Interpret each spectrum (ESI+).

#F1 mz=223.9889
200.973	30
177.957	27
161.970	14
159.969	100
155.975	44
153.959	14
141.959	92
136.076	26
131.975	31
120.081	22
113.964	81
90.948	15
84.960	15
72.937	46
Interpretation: Likely inorganic or metal-containing ion. (p = 0.80). Observed at 1.3 min.

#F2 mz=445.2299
243.134	11	C11H19N2O4+
215.139	24	C10H19N2O3+
203.104	100	C8H15N2O4+
201.124	13	C9H17N2O3+
197.130	11	C10H17N2O2+
187.145	10	C9H19N2O2+
147.077	9	C5H11N2O3+
133.061	13	C4H9N2O3+
130.050	8	C5H8NO3+
102.055	11	C4H8NO2+
86.097	77	C5H12N+
84.045	11	C4H6NO+
72.081	54	C4H10N+
70.065	81	C4H8N+
Interpretation: C19H33N4O8+; most likely C19H32N4O8 as [M+H]+. No structure assigned. (p = 0.78). Observed at 1.3 min.

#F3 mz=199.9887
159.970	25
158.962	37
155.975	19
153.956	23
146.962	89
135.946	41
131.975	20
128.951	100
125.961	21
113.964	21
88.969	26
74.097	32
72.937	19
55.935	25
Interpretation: Likely inorganic or metal-containing ion. (p = 0.80). Observed at 1.3 min.

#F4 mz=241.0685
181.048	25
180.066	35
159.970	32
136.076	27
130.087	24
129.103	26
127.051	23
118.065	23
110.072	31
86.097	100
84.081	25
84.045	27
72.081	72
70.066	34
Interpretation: Neutral losses: C2H4O2 to 181.048. Low-mass fragments fit 136.076 C8H10NO+, 118.065 C8H8N+, 110.072 C5H8N3+, 84.045 C4H6NO+, 70.066 C4H8N+. Often a marker: 136.076 (tyrosine immonium), 110.072 (histidine immonium), 84.045 (glutamate or glutamine fragment); isomers are possible. Observed at 1.3 min.

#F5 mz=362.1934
231.098	66	C9H15N2O5+
217.137	22
203.104	100	C8H15N2O4+
185.093	16	C8H13N2O3+
168.066	26	C8H10NO3+
140.071	49	C7H10NO2+
110.072	17	C5H8N3+
102.055	16	C4H8NO2+
101.071	18	C4H9N2O+
86.097	68	C5H12N+
84.045	21	C4H6NO+
74.060	38	C3H8NO+
72.081	26	C4H10N+
70.065	16	C4H8N+
Interpretation: [M+H]+ of C15H27N3O7; a weak lead is Thr-Glu-Ile, CCC(C)C(NC(=O)C(CCC(=O)O)NC(=O)C(N)C(C)O)C(=O)O or something close to it. Class: Polypeptides. (p = 0.51). Observed at 1.3 min.
Possible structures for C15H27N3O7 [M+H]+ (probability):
0.25 Thr-Glu-Leu, CC(C)CC(NC(=O)C(CCC(=O)O)NC(=O)C(N)C(C)O)C(=O)O
0.09 Thr-Glu-Ile, CCC(C)C(NC(=O)C(CCC(=O)O)NC(=O)C(N)C(C)O)C(=O)O
0.66 not listed

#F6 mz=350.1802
350.181	100	C15H28NO8+ (precursor)
290.160	13	C13H24NO6+
201.124	17
182.082	14	C9H12NO3+
173.129	20
171.113	19
157.097	23
150.059	13
143.118	58
136.076	12	C8H10NO+
120.081	43	C8H10N+
86.097	20	C5H12N+
74.060	12	C3H8NO+
72.081	73	C4H10N+
Interpretation: Ion formula probably C15H28NO8+. A better scan would help confirm this. (p = 0.66). Observed at 1.4 min.

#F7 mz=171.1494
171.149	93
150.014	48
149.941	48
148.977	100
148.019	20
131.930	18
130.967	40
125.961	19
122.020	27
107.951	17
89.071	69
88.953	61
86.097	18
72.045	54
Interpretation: The ion is C9H19N2O+. Some main peaks are unassigned, so the spectrum may be mixed. Observed at 1.4 min.

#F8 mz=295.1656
295.165	3	C15H23N2O4+ (precursor)
250.939	8
232.928	14
214.918	3
204.934	3
182.082	11	C9H12NO3+
165.055	6	C9H9O3+
139.098	2
136.076	9	C8H10NO+
122.072	2
120.081	3
87.100	6
86.097	100	C5H12N+
84.960	3
Interpretation: Likely H-Leu-Tyr-OH, CC(C)CC(N)C(=O)NC(Cc1ccc(O)cc1)C(=O)O or a close isomer (C15H22N2O4, [M+H]+). Class: Carboxylic acids and derivatives. (p = 0.87). Observed at 1.4 min.
Possible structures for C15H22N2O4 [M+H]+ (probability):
0.21 H-Leu-Tyr-OH, CC(C)CC(N)C(=O)NC(Cc1ccc(O)cc1)C(=O)O
0.14 Ile-Tyr, CCC(C)C(N)C(=O)NC(Cc1ccc(O)cc1)C(=O)O
0.65 not listed

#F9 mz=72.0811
72.081	100	C4H10N+ (precursor)
58.061	1
57.058	22
56.058	4
56.050	2
55.055	71	C4H7+
55.018	1
53.039	1
Interpretation: Ion formula probably C4H10N+. May be an in-source fragment. (p = 0.87). Observed at 1.4 min.

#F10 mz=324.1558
308.027	100
261.032	52
246.044	27
233.037	61
232.029	25
213.124	29	C10H17N2O3+
166.087	71	C9H12NO2+
159.077	39	C6H11N2O3+
131.082	52	C5H11N2O2+
120.081	81	C8H10N+
113.071	24	C5H9N2O+
86.097	45	C5H12N+
72.081	39	C4H10N+
70.065	37	C4H8N+
Interpretation: C15H22N3O5+; most likely C15H21N3O5 as [M+H]+. No structure assigned. (p = 1.00). Observed at 1.4 min.
Possible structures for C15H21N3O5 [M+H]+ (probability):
0.11 Thr-Gly-Phe, CC(O)C(N)C(=O)NCC(=O)NC(Cc1ccccc1)C(=O)O
0.07 Gly-Thr-Phe, CC(O)C(NC(=O)CN)C(=O)NC(Cc1ccccc1)C(=O)O
0.82 not listed

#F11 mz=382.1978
283.129	31	C13H19N2O5+
237.124	7	C12H17N2O3+
201.124	57	C9H17N2O3+
182.082	40	C9H12NO3+
173.129	82	C8H17N2O2+
165.055	14	C9H9O3+
138.092	9	C8H12NO+
136.076	32	C8H10NO+
128.107	47	C7H14NO+
120.081	9	C8H10N+
86.097	10	C5H12N+
74.060	48	C3H8NO+
72.081	100	C4H10N+
70.065	8	C4H8N+
Interpretation: [M+H]+ of C18H27N3O6; a weak lead is Val-Thr-Tyr, CC(C)C(N)C(=O)NC(C(=O)NC(Cc1ccc(O)cc1)C(=O)O)C(C)O or something close to it. Class: Polypeptides. (p = 0.52). Observed at 1.4 min.
Possible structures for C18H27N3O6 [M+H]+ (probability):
0.52 Val-Thr-Tyr, CC(C)C(N)C(=O)NC(C(=O)NC(Cc1ccc(O)cc1)C(=O)O)C(C)O
0.03 Thr-Val-Tyr, CC(C)C(NC(=O)C(N)C(C)O)C(=O)NC(Cc1ccc(O)cc1)C(=O)O
0.45 not listed

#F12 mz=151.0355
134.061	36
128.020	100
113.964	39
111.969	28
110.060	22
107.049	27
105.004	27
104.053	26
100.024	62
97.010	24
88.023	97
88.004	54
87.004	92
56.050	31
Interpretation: Not annotated. Observed at 1.4 min.

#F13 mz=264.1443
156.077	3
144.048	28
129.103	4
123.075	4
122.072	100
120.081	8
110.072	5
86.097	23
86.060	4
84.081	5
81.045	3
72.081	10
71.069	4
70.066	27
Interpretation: Ion formula probably C11H22NO6+. This spectrum alone may not be enough to confirm it. Observed at 1.5 min.

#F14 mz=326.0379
326.038	100	C11H12N5O3S2+ (precursor)
309.030	10
308.027	70	C11H10N5O2S2+
295.020	11	C10H9N5O2S2+•
280.032	6	C10H10N5OS2+
279.996	10	C9H6N5O2S2+
279.025	10	C10H9N5OS2+•
261.032	43	C10H7N5O2S+•
260.024	19	C10H6N5O2S+
246.045	23	C10H8N5OS+
233.037	48	C9H7N5OS+•
232.029	15	C9H6N5OS+
86.097	6
70.065	7	C4H8N+
Interpretation: Likely Urothion, CSc1c(C(O)CO)sc2nc3nc(N)[nH]c(=O)c3nc12 (C11H11N5O3S2, [M+H]+). (p = 0.77). Observed at 1.5 min.
Possible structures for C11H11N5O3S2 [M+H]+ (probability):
0.77 Urothion, CSc1c(C(O)CO)sc2nc3nc(N)[nH]c(=O)c3nc12
0.23 not listed

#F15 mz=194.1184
194.118	100	C11H16NO2+ (precursor)
172.978	2
170.973	3
149.962	2
136.048	4
135.045	54	C8H7O2+
131.975	12
120.081	3	C8H10N+
113.964	24
111.969	2
107.049	3	C7H7O+
72.938	3
71.952	3
58.066	17	C3H8N+
Interpretation: C11H16NO2+; most likely C11H15NO2 as [M+H]+. No structure assigned. (p = 0.72). Observed at 1.5 min.

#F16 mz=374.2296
261.145	10	C11H21N2O5+
228.179	3
227.176	13	C12H23N2O2+
200.185	5
199.181	34	C11H23N2O+
148.061	10	C5H10NO4+
143.118	3
129.103	4
87.100	5
86.097	100	C5H12N+
84.081	2
84.045	3
72.081	7	C4H10N+
70.066	6	C4H8N+
Interpretation: [M+H]+ of C17H31N3O6; a weak lead is Ile-Ile-Glu, CCC(C)C(N)C(=O)NC(C(=O)NC(CCC(=O)O)C(=O)O)C(C)CC or something close to it. (p = 0.51). Observed at 1.5 min.
Possible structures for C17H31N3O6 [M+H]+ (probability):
0.16 Ile-Ile-Glu, CCC(C)C(N)C(=O)NC(C(=O)NC(CCC(=O)O)C(=O)O)C(C)CC
0.10 Leu-Leu-Glu, CC(C)CC(N)C(=O)NC(CC(C)C)C(=O)NC(CCC(=O)O)C(=O)O
0.07 Ile-Leu-Glu, CCC(C)C(N)C(=O)NC(CC(C)C)C(=O)NC(CCC(=O)O)C(=O)O
0.05 Leu-Ile-Glu, CCC(C)C(NC(=O)C(N)CC(C)C)C(=O)NC(CCC(=O)O)C(=O)O
0.62 not listed

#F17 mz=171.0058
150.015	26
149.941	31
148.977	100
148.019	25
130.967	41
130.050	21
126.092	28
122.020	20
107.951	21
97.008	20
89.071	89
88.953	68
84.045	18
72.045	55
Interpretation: Likely inorganic or metal-containing ion. A better scan would help confirm this. (p = 0.78). Observed at 1.5 min.

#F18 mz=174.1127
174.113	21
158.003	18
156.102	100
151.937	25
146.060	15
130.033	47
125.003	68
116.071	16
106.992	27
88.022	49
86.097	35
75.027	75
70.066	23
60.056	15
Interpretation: Ion formula probably C8H16NO3+. Some main peaks are unassigned, so the spectrum may be mixed. Observed at 1.5 min.

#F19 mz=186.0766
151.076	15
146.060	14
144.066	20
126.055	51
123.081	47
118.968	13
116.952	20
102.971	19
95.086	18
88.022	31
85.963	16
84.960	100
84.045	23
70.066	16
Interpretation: The ion is C8H12NO4+. This ion alone may not settle the call. Some main peaks are unassigned, so the spectrum may be mixed. Observed at 1.5 min.

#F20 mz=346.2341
304.129	3
233.150	5	C10H21N2O4+
227.176	11	C12H23N2O2+
215.139	7	C10H19N2O3+
203.122	3
200.185	5
199.181	34	C11H23N2O+
155.118	4	C8H15N2O+
120.066	3
116.071	8	C5H10NO2+
87.100	5
86.097	100	C5H12N+
72.081	9	C4H10N+
70.065	5	C4H8N+
Interpretation: [M+H]+ of C16H31N3O5; a weak lead is Leu-Leu-Thr, CC(C)CC(N)C(=O)NC(CC(C)C)C(=O)NC(C(=O)O)C(C)O or something close to it. Class: Polypeptides. (p = 0.51). Observed at 1.5 min.

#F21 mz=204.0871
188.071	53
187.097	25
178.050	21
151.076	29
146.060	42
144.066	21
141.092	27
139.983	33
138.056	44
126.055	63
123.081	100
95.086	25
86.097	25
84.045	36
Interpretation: The ion is C8H14NO5+. Observed at 1.6 min.

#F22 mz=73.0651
73.065	29	C4H9O+ (precursor)
57.058	29
57.034	4	C3H5O+
56.058	6
56.050	13
55.055	100	C4H7+
55.018	1
53.039	2
53.003	5
Interpretation: C4H9O+; most likely C4H8O as [M+H]+. No structure assigned. (p = 0.92). Observed at 1.6 min.
Possible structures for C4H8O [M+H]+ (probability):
0.34 Tetrahydrofuran, C1CCOC1
0.08 Butanone, CCC(C)=O
0.06 2-methylpropanal, CC(C)C=O
0.03 Cyclobutanol, OC1CCC1
0.49 not listed

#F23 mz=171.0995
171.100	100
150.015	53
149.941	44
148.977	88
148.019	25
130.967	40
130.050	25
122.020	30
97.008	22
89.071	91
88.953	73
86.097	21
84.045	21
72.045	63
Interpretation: Unassigned. Observed at 1.6 min.

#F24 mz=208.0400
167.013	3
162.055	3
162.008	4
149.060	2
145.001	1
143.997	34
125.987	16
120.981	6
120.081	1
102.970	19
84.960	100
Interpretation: Likely calcium adduct ion: CaC7H10N3O2+. (p = 0.80). Observed at 1.6 min.

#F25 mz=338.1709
245.096	40
239.137	100
173.093	53	C7H13N2O3+
166.087	38	C9H12NO2+
145.098	79	C6H13N2O2+
140.069	41
127.087	19	C6H11N2O+
120.081	48	C8H10N+
100.076	37	C5H10NO+
88.039	23	C3H6NO2+
86.097	40	C5H12N+
74.060	33	C3H8NO+
72.081	28	C4H10N+
70.066	18	C4H8N+
Interpretation: The ion is C16H24N3O5+. (p = 1.00). Observed at 1.6 min.

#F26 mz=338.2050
338.205	100	C15H29N3NaO4+ (precursor)
245.096	8
239.137	49	C10H20N2NaO3+
173.092	11	C7H13N2O3+
166.087	10	C9H12NO2+
145.098	14	C6H13N2O2+
140.069	19	C5H11NNaO2+
136.076	15	C8H10NO+
120.081	10	C8H10N+
100.076	8	C5H10NO+
86.097	17	C5H12N+
74.060	8	C3H8NO+
72.081	12	C4H10N+
70.065	8	C4H8N+
Interpretation: Ion formula probably C15H29N3NaO4+. (p = 0.66). Observed at 1.6 min.
Possible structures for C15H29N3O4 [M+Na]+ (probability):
0.39 CC(C)C(N)C(=O)NC(C(=O)NC(C(=O)O)C(C)C)C(C)C
0.61 not listed

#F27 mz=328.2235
282.029	6
264.018	5
215.139	4
213.160	21	C11H21N2O2+
186.169	7
185.165	56	C10H21N2O+
171.113	4
117.074	6
116.071	100	C5H10NO2+
110.072	3
87.100	5
86.097	87	C5H12N+
72.081	30	C4H10N+
70.065	32	C4H8N+
Interpretation: [M+H]+ of C16H29N3O4; a weak lead is Leu-Val-Pro, CC(C)CC(N)C(=O)NC(C(=O)N1CCCC1C(=O)O)C(C)C or something close to it. Class: Carboxylic acids and derivatives. (p = 0.52). Observed at 1.6 min.
Possible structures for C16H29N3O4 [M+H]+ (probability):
0.10 Ile-Val-Pro, CCC(C)C(N)C(=O)NC(C(=O)N1CCCC1C(=O)O)C(C)C
0.08 Val-Ile-Pro, CCC(C)C(NC(=O)C(N)C(C)C)C(=O)N1CCCC1C(=O)O
0.06 Leu-Val-Pro, CC(C)CC(N)C(=O)NC(C(=O)N1CCCC1C(=O)O)C(C)C
0.04 Val-Leu-Pro, CC(C)CC(NC(=O)C(N)C(C)C)C(=O)N1CCCC1C(=O)O
0.72 not listed

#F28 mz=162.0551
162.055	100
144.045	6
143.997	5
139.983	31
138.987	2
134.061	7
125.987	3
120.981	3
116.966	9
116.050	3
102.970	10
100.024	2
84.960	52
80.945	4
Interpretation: The ion is C9H8NO2+. May be an in-source fragment. Observed at 1.6 min.

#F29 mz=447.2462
229.119	27	C10H17N2O4+
219.134	25	C9H19N2O4+
215.140	11	C10H19N2O3+
201.124	26	C9H17N2O3+
187.108	12	C8H15N2O3+
183.113	15	C9H15N2O2+
173.129	12	C8H17N2O2+
157.134	12	C8H17N2O+
116.071	15	C5H10NO2+
104.053	18
86.097	100	C5H12N+
74.060	16	C3H8NO+
72.081	99	C4H10N+
70.066	37	C4H8N+
Interpretation: C19H35N4O8+; most likely C19H34N4O8 as [M+H]+. No structure assigned. (p = 0.82). Observed at 1.7 min.

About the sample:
Organism: Mus musculus
Acquired on: Q-Exactive
Preparation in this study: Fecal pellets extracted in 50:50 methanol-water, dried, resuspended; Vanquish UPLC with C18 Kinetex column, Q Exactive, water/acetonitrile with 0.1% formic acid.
Material: feces
Title: assorted dataset
Tags: hypoxia atherosclerosis sleep apnea
